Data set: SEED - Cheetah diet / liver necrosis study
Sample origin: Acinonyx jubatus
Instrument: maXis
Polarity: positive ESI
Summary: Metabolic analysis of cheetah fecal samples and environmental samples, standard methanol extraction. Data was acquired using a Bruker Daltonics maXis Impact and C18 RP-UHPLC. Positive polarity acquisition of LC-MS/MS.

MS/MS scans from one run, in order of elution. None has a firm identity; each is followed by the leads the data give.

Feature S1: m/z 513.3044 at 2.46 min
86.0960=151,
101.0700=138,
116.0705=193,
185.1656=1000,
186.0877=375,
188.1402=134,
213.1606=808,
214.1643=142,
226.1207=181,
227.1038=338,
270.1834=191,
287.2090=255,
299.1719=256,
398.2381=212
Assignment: C23H41N6O7+; most likely C23H40N6O7 as [M+H]+. No structure assigned.
Fragment ions: 86.0960 C5H12N+; 116.0705 C5H10NO2+; 185.1656 C10H21N2O+; 186.0877 C7H12N3O3+; 188.1402 C8H18N3O2+; 213.1606 C11H21N2O2+; 287.2090 C13H27N4O3+; 299.1719 C13H23N4O4+; 398.2381 C18H32N5O5+

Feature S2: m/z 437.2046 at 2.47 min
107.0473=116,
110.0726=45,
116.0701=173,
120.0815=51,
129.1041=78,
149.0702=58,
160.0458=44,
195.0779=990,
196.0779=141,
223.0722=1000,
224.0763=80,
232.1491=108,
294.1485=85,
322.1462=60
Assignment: Tentative composition C20H29N4O7+.
Fragment ions: 107.0473 C5H5N3+•; 116.0701 C5H10NO2+; 120.0815 C8H10N+; 149.0702 C8H9N2O+; 195.0779 C9H11N2O3+; 223.0722 C10H11N2O4+; 294.1485 C19H20NO2+

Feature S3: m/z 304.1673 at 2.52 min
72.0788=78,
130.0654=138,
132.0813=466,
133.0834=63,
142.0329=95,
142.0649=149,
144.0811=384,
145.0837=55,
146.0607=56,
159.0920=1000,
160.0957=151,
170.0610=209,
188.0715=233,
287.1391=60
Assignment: [M+H]+ of C16H21N3O3; probably tryptophylvaline, CC(C)C(NC(=O)C(N)Cc1c[nH]c2ccccc12)C(=O)O or a near isomer. Class: Carboxylic acids and derivatives.
Fragment ions: 130.0654 C9H8N+; 132.0813 C9H10N+; 142.0649 C10H8N+; 144.0811 C10H10N+; 146.0607 C9H8NO+; 159.0920 C10H11N2+; 170.0610 C11H8NO+; 188.0715 C11H10NO2+; 287.1391 C16H19N2O3+ (NH3 lost)
Candidates for C16H21N3O3 [M+H]+, with the chance of each: tryptophylvaline, CC(C)C(NC(=O)C(N)Cc1c[nH]c2ccccc12)C(=O)O (71%); something else (29%)

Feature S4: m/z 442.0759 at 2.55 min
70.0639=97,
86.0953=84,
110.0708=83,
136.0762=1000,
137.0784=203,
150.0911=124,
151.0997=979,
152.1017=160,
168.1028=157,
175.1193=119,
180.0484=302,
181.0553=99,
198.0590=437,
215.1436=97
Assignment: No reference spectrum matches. No confident formula. Low-mass fragments fit 136.0762 C8H10NO+, 110.0708 C5H8N3+.

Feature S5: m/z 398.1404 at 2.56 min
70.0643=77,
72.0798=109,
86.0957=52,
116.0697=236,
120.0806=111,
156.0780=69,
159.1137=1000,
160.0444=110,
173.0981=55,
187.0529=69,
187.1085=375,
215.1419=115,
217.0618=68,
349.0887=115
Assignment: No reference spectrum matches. No confident formula. Low-mass fragments fit 120.0806 C8H10N+, 116.0697 C5H10NO2+, 86.0957 C5H12N+, 72.0798 C4H10N+, 70.0643 C4H8N+.

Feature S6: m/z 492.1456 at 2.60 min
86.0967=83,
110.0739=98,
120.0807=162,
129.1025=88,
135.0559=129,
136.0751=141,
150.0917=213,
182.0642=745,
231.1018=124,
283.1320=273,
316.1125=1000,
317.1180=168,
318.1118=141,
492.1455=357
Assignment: Tentative composition C22H26N3O8S+.
Fragment ions: 86.0967 C5H12N+; 120.0807 C8H10N+; 129.1025 C6H13N2O+; 135.0559 C7H7N2O+; 136.0751 C8H10NO+; 150.0917 C9H12NO+; 182.0642 C9H12NOS+; 231.1018 C14H15O3+; 316.1125 C16H18N3O2S+; 492.1455 precursor
Candidates for C22H25N3O8S [M+H]+, with the chance of each: COc1c(C)cnc(CSc2nc3ccc(OC4OC(C(=O)O)C(O)C(O)C4O)cc3[nH]2)c1C (in silico) (17%); something else (83%)

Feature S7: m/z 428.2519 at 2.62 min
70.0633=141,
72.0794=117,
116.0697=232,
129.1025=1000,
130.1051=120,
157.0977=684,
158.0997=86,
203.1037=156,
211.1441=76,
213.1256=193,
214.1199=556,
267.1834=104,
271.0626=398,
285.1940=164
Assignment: [M+H]+ of C19H33N5O6; a weak lead is CC(C)C(NC(=O)CN)C(=O)NCC(=O)NC(C(=O)N1CCCC1C(=O)O)C(C)C or something close to it.
Fragment ions: 129.1025 C6H13N2O+; 157.0977 C7H13N2O2+; 203.1037 C8H15N2O4+; 211.1441 C11H19N2O2+; 213.1256 C13H15N3+•
Candidates for C19H33N5O6 [M+H]+, with the chance of each: CC(C)C(NC(=O)CN)C(=O)NCC(=O)NC(C(=O)N1CCCC1C(=O)O)C(C)C (60%); something else (40%)

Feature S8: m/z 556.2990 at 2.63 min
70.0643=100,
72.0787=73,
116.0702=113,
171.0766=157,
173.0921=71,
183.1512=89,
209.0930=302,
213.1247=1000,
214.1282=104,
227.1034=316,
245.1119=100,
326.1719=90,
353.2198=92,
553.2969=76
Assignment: Tentative composition C25H42N5O9+.
Fragment ions: 70.0643 C4H8N+; 116.0702 C5H10NO2+; 171.0766 C7H11N2O3+; 173.0921 C7H13N2O3+; 209.0930 C10H13N2O3+; 213.1247 C10H17N2O3+; 227.1034 C10H15N2O4+; 326.1719 C15H24N3O5+; 353.2198 C17H29N4O4+

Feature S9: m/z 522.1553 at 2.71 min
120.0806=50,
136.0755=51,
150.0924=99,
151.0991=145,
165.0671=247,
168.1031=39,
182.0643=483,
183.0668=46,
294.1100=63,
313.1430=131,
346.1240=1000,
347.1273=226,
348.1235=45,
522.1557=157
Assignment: C23H28N3O9S+; most likely C23H27N3O9S as [M+H]+. No structure assigned.
Fragment ions: 120.0806 C8H10N+; 136.0755 C8H10NO+; 150.0924 C9H12NO+; 151.0991 C9H13NO+•; 165.0671 C8H9N2O2+; 182.0643 C9H12NOS+; 522.1557 precursor

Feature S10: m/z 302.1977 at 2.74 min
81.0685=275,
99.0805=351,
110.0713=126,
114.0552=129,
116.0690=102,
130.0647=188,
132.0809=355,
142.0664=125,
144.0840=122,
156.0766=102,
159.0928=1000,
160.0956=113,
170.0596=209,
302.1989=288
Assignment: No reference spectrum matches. No confident formula. Low-mass fragments fit 114.0552 C5H8NO2+.

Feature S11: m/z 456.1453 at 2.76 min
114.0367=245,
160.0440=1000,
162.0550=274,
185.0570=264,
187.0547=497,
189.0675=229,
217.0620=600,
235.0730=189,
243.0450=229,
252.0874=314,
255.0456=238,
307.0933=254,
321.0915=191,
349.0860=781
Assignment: Tentative composition C19H26N3O8S+.
Fragment ions: 114.0367 C5H8NS+; 162.0550 C9H8NO2+; 185.0570 C7H9N2O4+; 217.0620 C11H9N2O3+; 235.0730 C11H11N2O4+; 252.0874 C12H14NO5+; 307.0933 C14H15N2O6+; 321.0915 C15H17N2O4S+; 349.0860 C16H17N2O5S+

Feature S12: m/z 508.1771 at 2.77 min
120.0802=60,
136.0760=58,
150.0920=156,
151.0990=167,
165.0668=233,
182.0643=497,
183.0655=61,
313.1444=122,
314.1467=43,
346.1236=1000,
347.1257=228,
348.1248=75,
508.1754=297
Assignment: Tentative composition C23H30N3O8S+.
Fragment ions: 120.0802 C8H10N+; 136.0760 C8H10NO+; 150.0920 C9H12NO+; 151.0990 C9H13NO+•; 165.0668 C8H9N2O2+; 182.0643 C9H12NOS+; 508.1754 precursor
Candidates for C23H29N3O8S [M+H]+, with the chance of each: COc1cc2[nH]c(SCc3ncc(C)c(OC)c3C)nc2cc1OC1OC(CO)C(O)C(O)C1O (in silico) (11%); something else (89%)

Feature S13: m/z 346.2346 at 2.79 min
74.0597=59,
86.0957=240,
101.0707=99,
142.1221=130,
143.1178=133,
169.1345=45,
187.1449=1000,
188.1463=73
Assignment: [M+H]+ of C16H31N3O5; a weak lead is Thr-Leu-Ile, CCC(C)C(NC(=O)C(CC(C)C)NC(=O)C(N)C(C)O)C(=O)O or something close to it. Class: Polypeptides.
Fragment ions: 74.0597 C3H8NO+; 86.0957 C5H12N+; 101.0707 C4H9N2O+; 142.1221 C8H16NO+; 143.1178 C7H15N2O+; 169.1345 C9H17N2O+; 187.1449 C9H19N2O2+
Candidates for C16H31N3O5 [M+H]+, with the chance of each: Thr-Ile-Leu, CCC(C)C(NC(=O)C(N)C(C)O)C(=O)NC(CC(C)C)C(=O)O (10%); Thr-Ile-Ile, CCC(C)C(NC(=O)C(NC(=O)C(N)C(C)O)C(C)CC)C(=O)O (8%); Thr-Leu-Ile, CCC(C)C(NC(=O)C(CC(C)C)NC(=O)C(N)C(C)O)C(=O)O (5%); Thr-Leu-Leu, CC(C)CC(NC(=O)C(CC(C)C)NC(=O)C(N)C(C)O)C(=O)O (4%); something else (73%)

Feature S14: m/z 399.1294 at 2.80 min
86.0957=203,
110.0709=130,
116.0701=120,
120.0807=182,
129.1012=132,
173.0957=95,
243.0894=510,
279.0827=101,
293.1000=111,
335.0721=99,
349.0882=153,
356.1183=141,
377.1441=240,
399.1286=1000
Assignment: [M+Na]+ of C17H20N4O6; best candidate, uncertain: Riboflavin, Cc1cc2nc3c(=O)[nH]c(=O)nc-3n(CC(O)C(O)C(O)CO)c2cc1C.
Fragment ions: 86.0957 C5H12N+; 110.0709 C5H8N3+; 116.0701 C5H10NO2+; 120.0807 C8H10N+; 173.0957 C12H13O+; 399.1286 precursor
Candidates for C17H20N4O6 [M+Na]+, with the chance of each: Riboflavin, Cc1cc2nc3c(=O)[nH]c(=O)nc-3n(CC(O)C(O)C(O)CO)c2cc1C (56%); something else (44%)

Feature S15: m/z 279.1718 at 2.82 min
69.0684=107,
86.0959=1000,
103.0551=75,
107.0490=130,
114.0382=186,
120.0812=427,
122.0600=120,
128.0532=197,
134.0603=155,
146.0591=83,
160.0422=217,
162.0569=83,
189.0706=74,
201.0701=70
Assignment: C15H23N2O3+; most likely C15H22N2O3 as [M+H]+. No structure assigned.
Fragment ions: 86.0959 C5H12N+; 103.0551 C8H7+; 107.0490 C7H7O+; 120.0812 C8H10N+; 122.0600 C7H8NO+; 134.0603 C8H8NO+; 146.0591 C9H8NO+
Candidates for C15H22N2O3 [M+H]+, with the chance of each: H-Ile-Phe, CCC(C)C(N)C(=O)NC(Cc1ccccc1)C(=O)O (11%); H-Leu-Phe-OH, CC(C)CC(N)C(=O)NC(Cc1ccccc1)C(=O)O (5%); something else (84%)

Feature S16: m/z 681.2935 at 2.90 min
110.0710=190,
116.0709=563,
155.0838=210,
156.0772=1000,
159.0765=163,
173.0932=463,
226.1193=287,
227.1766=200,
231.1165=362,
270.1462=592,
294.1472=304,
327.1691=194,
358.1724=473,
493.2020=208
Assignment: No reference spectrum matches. No confident formula. Low-mass fragments fit 159.0765 C6H11N2O3+, 116.0709 C5H10NO2+, 110.0710 C5H8N3+.

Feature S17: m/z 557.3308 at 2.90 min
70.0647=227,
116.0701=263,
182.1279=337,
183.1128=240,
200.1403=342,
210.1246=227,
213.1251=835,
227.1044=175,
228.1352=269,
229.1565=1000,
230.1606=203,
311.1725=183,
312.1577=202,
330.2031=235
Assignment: Tentative composition C25H45N6O8+.
Fragment ions: 70.0647 C4H8N+; 116.0701 C5H10NO2+; 183.1128 C9H15N2O2+; 200.1403 C9H18N3O2+; 210.1246 C10H16N3O2+; 213.1251 C13H15N3+•; 228.1352 C10H18N3O3+; 229.1565 C14H19N3+•; 311.1725 C14H23N4O4+; 330.2031 C15H28N3O5+

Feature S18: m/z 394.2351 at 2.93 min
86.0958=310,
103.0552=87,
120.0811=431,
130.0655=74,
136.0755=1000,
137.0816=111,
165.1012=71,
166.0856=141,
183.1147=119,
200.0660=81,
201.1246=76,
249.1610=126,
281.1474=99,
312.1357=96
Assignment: [M+H]+ of C20H31N3O5; a weak lead is Tyr-Leu-Val, CC(C)CC(NC(=O)C(N)Cc1ccc(O)cc1)C(=O)NC(C(=O)O)C(C)C or something close to it.
Fragment ions: 86.0958 C5H12N+; 103.0552 C8H7+; 120.0811 C8H10N+; 130.0655 C9H8N+; 136.0755 C8H10NO+; 166.0856 C9H12NO2+; 200.0660 C7H10N3O4+; 201.1246 C9H17N2O3+; 249.1610 C14H21N2O2+
Candidates for C20H31N3O5 [M+H]+, with the chance of each: Leu-Tyr-Val, CC(C)CC(N)C(=O)NC(Cc1ccc(O)cc1)C(=O)NC(C(=O)O)C(C)C (9%); Ile-Tyr-Val, CCC(C)C(N)C(=O)NC(Cc1ccc(O)cc1)C(=O)NC(C(=O)O)C(C)C (8%); Tyr-Leu-Val, CC(C)CC(NC(=O)C(N)Cc1ccc(O)cc1)C(=O)NC(C(=O)O)C(C)C (3%); something else (80%)

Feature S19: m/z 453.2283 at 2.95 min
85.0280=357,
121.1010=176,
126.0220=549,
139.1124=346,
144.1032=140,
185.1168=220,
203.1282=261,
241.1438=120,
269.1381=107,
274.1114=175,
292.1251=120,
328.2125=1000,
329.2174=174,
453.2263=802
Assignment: C19H37N2O8S+; most likely C19H36N2O8S as [M+H]+. No structure assigned.
Fragment ions: 85.0280 C4H5O2+; 121.1010 C9H13+; 126.0220 C2H8NO3S+; 139.1124 C9H15O+; 185.1168 C10H17O3+; 203.1282 C10H19O4+; 241.1438 C13H21O4+; 269.1381 C14H21O5+; 274.1114 C12H20NO4S+; 328.2125 C17H30NO5+
Candidates for C19H36N2O8S [M+H]+, with the chance of each: C[N+](C)(C)CC(CC(=O)[O-])OC(=O)CCCCCCCCC(=O)NCCS(=O)(=O)O (in silico) (21%); something else (79%)

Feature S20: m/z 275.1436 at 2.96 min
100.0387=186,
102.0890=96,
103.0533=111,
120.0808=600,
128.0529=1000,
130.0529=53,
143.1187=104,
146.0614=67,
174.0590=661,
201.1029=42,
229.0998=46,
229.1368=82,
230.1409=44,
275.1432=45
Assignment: Tentative composition C12H23N2O3S+.
Fragment ions: 100.0387 C4H6NO2+; 103.0533 C8H7+; 120.0808 C8H10N+; 128.0529 C6H10NS+; 143.1187 C7H15N2O+; 174.0590 C7H12NO2S+; 229.0998 C10H17N2O2S+ (C2H6O lost); 229.1368 C11H21N2OS+ (CH2O2 lost); 275.1432 precursor

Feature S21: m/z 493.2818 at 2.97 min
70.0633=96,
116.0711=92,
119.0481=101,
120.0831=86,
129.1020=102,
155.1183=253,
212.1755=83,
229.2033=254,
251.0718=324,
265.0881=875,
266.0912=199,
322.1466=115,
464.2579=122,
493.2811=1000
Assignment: [M+H]+ of C28H36N4O4; a weak lead is O=C1CC2NCCCNCCCCN(CCCN1)C(=O)C1c3c(cccc32)OC1c1ccc(O)cc1 or something close to it.
Fragment ions: 116.0711 C5H10NO2+; 119.0481 C6H5N3+•; 129.1020 C6H13N2O+; 155.1183 C8H15N2O+; 212.1755 C11H22N3O+; 229.2033 C11H25N4O+; 251.0718 C16H11O3+; 265.0881 C20H11N+•; 464.2579 C27H34N3O4+ (CH3N lost); 493.2811 precursor
Candidates for C28H36N4O4 [M+H]+, with the chance of each: O=C1C2c3cc(ccc3OC2c2ccc(O)cc2)C2CC(O)=NCCCN1CCCCNCCCN2 (27%); O=C1CC2NCCCNCCCCN(CCCN1)C(=O)C=Cc1ccc(O)c(c1)Oc1ccc2cc1 (15%); O=C1CC2NCCCNCCCCN(CCCN1)C(=O)C1c3c(cccc32)OC1c1ccc(O)cc1 (14%); something else (44%)

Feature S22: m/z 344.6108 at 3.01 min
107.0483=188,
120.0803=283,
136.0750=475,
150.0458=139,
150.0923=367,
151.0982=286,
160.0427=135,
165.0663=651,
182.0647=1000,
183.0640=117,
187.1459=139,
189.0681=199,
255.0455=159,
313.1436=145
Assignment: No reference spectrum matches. No confident formula. Low-mass fragments fit 120.0803 C8H10N+.

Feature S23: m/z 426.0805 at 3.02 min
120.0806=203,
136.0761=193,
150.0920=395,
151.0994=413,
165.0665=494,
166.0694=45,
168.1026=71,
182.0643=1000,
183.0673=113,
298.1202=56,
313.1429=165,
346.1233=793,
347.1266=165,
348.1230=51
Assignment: C17H20N3O6S2+; most likely C17H19N3O6S2 as [M+H]+. No structure assigned.
Fragment ions: 120.0806 C8H10N+; 136.0761 C8H10NO+; 150.0920 C9H12NO+; 151.0994 C9H13NO+•; 165.0665 C8H9N2O2+; 168.1026 C9H14NO2+; 182.0643 C9H12NOS+; 298.1202 C16H16N3O3+; 313.1429 C17H19N3O3+•; 346.1233 C17H20N3O3S+ (SO3 lost)

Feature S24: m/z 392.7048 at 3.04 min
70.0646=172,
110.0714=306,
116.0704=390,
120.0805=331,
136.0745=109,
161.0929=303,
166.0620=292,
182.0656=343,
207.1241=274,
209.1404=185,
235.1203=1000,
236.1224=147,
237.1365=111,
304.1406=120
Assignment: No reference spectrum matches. No confident formula. Low-mass fragments fit 120.0805 C8H10N+, 116.0704 C5H10NO2+, 70.0646 C4H8N+.

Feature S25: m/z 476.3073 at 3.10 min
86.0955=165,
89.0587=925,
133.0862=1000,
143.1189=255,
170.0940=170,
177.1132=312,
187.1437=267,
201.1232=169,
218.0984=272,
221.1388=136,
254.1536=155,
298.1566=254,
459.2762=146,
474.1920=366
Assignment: [M+NH4]+ of C20H42O11, probably decaethylene glycol, OCCOCCOCCOCCOCCOCCOCCOCCOCCOCCO.
Fragment ions: 89.0587 C4H9O2+; 133.0862 C6H13O3+; 177.1132 C8H17O4+; 221.1388 C10H21O5+; 254.1536 C17H20NO+
Candidates for C20H42O11 [M+NH4]+, with the chance of each: decaethylene glycol, OCCOCCOCCOCCOCCOCCOCCOCCOCCOCCO (85%); something else (15%)

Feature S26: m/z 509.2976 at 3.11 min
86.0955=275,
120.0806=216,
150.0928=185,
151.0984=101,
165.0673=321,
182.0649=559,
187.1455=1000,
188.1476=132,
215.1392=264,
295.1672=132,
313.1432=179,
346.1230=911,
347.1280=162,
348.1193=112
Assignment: C25H41N4O7+; most likely C25H40N4O7 as [M+H]+. No structure assigned.
Fragment ions: 86.0955 C5H12N+; 120.0806 C8H10N+; 151.0984 C7H11N4+; 187.1455 C9H19N2O2+; 215.1392 C10H19N2O3+; 295.1672 C15H23N2O4+; 348.1193 C18H20O7+•

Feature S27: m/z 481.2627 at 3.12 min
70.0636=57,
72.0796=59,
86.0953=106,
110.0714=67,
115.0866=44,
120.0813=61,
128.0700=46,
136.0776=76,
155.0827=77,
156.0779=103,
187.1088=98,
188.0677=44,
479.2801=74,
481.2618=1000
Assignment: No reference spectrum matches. No confident formula. Low-mass fragments fit 120.0813 C8H10N+, 115.0866 C5H11N2O+.

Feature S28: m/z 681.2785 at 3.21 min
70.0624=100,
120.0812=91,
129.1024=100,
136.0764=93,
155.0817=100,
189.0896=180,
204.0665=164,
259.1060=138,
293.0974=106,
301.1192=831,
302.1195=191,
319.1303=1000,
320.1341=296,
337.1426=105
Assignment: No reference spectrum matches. No confident formula. Low-mass fragments fit 136.0764 C8H10NO+, 120.0812 C8H10N+.

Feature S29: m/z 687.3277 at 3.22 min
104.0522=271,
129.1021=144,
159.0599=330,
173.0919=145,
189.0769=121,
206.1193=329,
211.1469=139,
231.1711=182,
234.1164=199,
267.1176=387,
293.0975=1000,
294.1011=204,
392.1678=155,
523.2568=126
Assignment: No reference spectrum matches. No confident formula. Low-mass fragments fit 173.0919 C7H13N2O3+.
